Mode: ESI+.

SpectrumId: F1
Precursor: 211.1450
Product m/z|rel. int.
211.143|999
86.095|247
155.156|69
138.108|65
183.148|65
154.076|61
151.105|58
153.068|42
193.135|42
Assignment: Main product ions: 193.135 C11H17N2O+, 183.148 C10H19N2O+, 86.095 C5H12N+. C11H19N2O2+; most likely C11H18N2O2 as [M+H]+. No structure assigned. (p = 0.88). Observed at 7.6 min.
Candidates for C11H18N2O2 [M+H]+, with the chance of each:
  Cyclo(proline-leucine), CC(C)CC1NC(=O)C2CCCN2C1=O 0.37
  something else 0.63

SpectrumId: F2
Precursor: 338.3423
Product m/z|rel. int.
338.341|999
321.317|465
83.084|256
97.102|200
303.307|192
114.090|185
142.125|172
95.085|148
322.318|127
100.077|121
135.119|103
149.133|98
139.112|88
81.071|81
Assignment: Fragment formulas: 321.317 C22H41O+, 97.102 C7H13+, 83.084 C6H11+. C22H44NO+; most likely C22H43NO as [M+H]+. No structure assigned. Likely class: Fatty Acyls. (p = 0.92). Observed at 7.9 min.

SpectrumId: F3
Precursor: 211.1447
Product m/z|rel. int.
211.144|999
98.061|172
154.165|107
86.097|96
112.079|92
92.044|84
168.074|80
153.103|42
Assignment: Assigned ions: 98.061 C5H8NO+, 86.097 C5H12N+. Best ion formula, uncertain: C11H19N2O2+. Observed at 8.7 min.

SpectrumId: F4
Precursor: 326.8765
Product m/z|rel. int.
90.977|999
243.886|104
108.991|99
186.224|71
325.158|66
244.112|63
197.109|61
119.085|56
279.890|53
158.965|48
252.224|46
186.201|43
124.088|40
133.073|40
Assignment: Reads as salt cluster ion (C2H6O6Cl2Na4K+). (p = 0.97). Observed at 9.9 min.

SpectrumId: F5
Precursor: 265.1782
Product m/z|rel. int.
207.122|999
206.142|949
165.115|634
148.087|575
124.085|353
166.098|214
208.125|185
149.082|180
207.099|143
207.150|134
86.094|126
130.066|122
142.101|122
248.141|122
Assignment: Best ion formula, uncertain: C12H21N6O+. Another ion of the same compound would help confirm this. (p = 0.69). Observed at 10.0 min.

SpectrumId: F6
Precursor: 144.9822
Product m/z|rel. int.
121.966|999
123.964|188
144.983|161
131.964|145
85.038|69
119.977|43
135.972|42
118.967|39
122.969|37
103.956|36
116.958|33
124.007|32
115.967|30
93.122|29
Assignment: Likely inorganic or metal-containing ion. (p = 0.80). Observed at 9.0 min.

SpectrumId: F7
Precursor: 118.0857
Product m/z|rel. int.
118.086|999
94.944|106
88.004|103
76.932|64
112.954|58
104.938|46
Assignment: Best ion formula, uncertain: C5H12NO2+. Observed at 8.0 min.

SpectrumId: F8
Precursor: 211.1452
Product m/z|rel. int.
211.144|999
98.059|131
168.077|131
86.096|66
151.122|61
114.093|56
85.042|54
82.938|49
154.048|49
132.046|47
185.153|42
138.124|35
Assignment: Fragment formulas: 151.122 C9H15N2+, 98.059 C5H8NO+, 86.096 C5H12N+. Best ion formula, uncertain: C11H19N2O2+. Observed at 8.1 min.

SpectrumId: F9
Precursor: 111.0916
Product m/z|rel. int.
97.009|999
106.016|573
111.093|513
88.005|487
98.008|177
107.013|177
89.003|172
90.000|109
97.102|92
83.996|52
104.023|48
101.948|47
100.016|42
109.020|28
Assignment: Best ion formula, uncertain: C6H11N2+. A better scan would help confirm this. Some main peaks are unassigned, so the spectrum may be mixed. Observed at 9.9 min.

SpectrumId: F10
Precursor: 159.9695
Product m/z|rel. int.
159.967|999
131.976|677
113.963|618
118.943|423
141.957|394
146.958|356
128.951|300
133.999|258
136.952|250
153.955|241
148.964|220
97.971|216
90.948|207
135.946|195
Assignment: Likely inorganic or metal-containing ion. A better scan would help confirm this. (p = 0.78). Observed at 10.1 min.

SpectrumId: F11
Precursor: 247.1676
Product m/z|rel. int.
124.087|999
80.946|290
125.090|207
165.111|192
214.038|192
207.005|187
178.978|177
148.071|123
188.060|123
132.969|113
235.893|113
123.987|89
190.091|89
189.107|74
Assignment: The ion is C12H19N6+. A better scan would help confirm this. Some main peaks are unassigned, so the spectrum may be mixed. Observed at 9.2 min.

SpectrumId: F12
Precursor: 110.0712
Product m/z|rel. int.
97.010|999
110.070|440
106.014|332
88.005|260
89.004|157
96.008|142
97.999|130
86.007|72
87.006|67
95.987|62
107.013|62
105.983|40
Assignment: C5H8N3+; most likely C5H7N3 as [M+H]+. No structure assigned. Some main peaks are unassigned, so the spectrum may be mixed. Observed at 10.0 min.

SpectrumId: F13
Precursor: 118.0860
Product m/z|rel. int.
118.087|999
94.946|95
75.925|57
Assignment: The ion is C5H12NO2+. A better scan would help confirm this. Observed at 9.1 min.

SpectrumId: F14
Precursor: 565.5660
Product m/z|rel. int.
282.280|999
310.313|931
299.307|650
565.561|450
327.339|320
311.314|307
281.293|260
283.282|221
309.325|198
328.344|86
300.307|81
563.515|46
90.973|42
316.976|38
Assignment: [M+H]+ of C36H72N2O2; probably N-[2-(hexadecanoylamino)ethyl]octadecanamide, CCCCCCCCCCCCCCCCCC(=O)NCCNC(=O)CCCCCCCCCCCCCCC or a near isomer. (p = 0.72). Observed at 9.6 min.
Candidates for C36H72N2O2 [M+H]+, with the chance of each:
  N-[2-(hexadecanoylamino)ethyl]octadecanamide, CCCCCCCCCCCCCCCCCC(=O)NCCNC(=O)CCCCCCCCCCCCCCC 0.72
  something else 0.28

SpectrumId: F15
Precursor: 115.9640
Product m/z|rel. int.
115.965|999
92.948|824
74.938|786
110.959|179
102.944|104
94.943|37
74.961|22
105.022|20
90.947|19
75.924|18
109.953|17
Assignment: Likely inorganic or metal-containing ion. (p = 0.80). Observed at 10.0 min.

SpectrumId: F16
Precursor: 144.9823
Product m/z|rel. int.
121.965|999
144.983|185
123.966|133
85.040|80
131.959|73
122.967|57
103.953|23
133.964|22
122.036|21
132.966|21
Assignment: Likely inorganic or metal-containing ion. (p = 0.80). Observed at 9.6 min.

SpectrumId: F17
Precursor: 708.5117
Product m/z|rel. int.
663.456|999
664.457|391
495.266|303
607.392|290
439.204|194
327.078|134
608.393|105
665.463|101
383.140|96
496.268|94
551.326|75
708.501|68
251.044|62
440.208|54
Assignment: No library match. Candidate ion formulas, none certain: C37H75NO9P+, score 0.08. Neutral losses: C2H7N to 663.456. Observed at 9.9 min.

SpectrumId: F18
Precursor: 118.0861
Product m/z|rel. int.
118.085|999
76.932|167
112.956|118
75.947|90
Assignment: Best ion formula, uncertain: C5H12NO2+. Observed at 8.6 min.

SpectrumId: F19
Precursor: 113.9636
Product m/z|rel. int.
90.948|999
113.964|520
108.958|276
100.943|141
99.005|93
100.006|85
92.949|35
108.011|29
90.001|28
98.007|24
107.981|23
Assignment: Likely inorganic or metal-containing ion. (p = 0.80). Observed at 10.1 min.

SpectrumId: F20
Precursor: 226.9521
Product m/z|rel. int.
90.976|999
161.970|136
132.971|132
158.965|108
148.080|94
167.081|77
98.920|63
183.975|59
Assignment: Reads as salt cluster ion (C3H3O6Na4+). A better scan would help confirm this. (p = 0.95). Observed at 9.9 min.

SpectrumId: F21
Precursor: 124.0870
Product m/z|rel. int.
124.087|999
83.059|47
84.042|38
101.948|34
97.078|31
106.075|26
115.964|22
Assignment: The ion is C6H10N3+. Observed at 8.0 min.

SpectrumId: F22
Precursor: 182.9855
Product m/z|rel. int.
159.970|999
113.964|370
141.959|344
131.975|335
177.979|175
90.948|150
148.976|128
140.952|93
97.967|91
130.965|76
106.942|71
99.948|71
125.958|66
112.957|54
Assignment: Likely inorganic or metal-containing ion. A better scan would help confirm this. (p = 0.78). Observed at 10.1 min.

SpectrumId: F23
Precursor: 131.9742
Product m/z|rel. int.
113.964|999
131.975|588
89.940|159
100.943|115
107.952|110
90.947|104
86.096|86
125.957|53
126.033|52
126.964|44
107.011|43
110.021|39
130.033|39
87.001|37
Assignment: Reads as iron adduct ion (FeC2H6NO2+). A better scan would help confirm this. (p = 0.94). Observed at 10.2 min.

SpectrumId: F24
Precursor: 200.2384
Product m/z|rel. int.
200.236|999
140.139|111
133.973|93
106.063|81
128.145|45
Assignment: Best ion formula, uncertain: C13H30N+. A better scan would help confirm this. Observed at 9.8 min.

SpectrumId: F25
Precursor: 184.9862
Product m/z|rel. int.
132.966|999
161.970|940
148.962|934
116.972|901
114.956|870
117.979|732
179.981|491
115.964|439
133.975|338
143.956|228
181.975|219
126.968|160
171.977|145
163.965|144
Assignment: Likely inorganic or metal-containing ion. (p = 0.80). Observed at 10.0 min.

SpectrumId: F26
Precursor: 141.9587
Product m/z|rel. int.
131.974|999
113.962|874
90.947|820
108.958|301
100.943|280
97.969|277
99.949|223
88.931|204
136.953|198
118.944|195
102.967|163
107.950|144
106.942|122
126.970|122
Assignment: Likely inorganic or metal-containing ion. A better scan would help confirm this. (p = 0.78). Observed at 10.1 min.

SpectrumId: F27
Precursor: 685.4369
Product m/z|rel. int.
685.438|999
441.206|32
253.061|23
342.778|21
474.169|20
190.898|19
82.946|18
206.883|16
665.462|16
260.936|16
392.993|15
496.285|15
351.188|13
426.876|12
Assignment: Best ion formula, uncertain: C42H63NaO4P+. Another ion of the same compound would help confirm this. Observed at 9.8 min.

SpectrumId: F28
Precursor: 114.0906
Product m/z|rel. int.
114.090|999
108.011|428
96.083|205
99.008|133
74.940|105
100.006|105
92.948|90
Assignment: The ion is C6H12NO+. A better scan would help confirm this. Observed at 8.7 min.

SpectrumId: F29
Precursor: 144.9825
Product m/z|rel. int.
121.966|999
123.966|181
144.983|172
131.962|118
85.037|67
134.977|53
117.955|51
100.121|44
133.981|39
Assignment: Best ion formula, uncertain: C5H2N2NaS+. A better scan would help confirm this. Some main peaks are unassigned, so the spectrum may be mixed. Observed at 8.5 min.

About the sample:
Organism listed for the study: Escherichia coli
Mass spectrometer: maXis 4G
Material: culture supernatant
Medium: tryptic soy broth
Extract: solid-phase extraction, methanol eluate
Dataset: AMG Bloom Attack
